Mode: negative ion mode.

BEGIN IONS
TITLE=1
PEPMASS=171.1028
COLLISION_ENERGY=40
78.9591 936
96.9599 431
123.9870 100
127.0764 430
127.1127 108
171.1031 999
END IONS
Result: Tentative composition C9H15O3-. The call may need more than this one scan. The spectrum may be mixed. It comes off at 11.0 min.

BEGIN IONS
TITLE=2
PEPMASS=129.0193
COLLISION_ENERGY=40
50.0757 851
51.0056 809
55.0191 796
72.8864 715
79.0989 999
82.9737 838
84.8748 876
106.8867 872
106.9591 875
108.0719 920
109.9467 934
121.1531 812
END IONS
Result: Tentative composition C5H5O4-. Some main peaks are unassigned, so the spectrum may be mixed. The spectrum may be mixed. It comes off at 11.0 min.

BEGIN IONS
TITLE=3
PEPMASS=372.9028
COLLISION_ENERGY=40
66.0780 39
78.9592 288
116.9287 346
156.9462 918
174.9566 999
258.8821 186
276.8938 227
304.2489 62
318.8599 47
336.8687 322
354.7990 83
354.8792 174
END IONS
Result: Likely inorganic or metal-containing ion. Estimated probability 0.80. It comes off at 11.0 min.

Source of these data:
Acquired on: Thermo Q Exactive HF-X Orbitrap
Preparation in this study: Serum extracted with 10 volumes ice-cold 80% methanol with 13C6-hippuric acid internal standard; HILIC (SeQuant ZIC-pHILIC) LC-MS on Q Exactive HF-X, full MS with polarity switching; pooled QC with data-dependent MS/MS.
Method: negative ion data-dependent MS/MS
Run type: pooled QC
Sample metadata: material: Blood (serum); chromatography: HILIC; SeQuant ZIC- pHILIC (150 x 2.1mm,5um)
Dataset: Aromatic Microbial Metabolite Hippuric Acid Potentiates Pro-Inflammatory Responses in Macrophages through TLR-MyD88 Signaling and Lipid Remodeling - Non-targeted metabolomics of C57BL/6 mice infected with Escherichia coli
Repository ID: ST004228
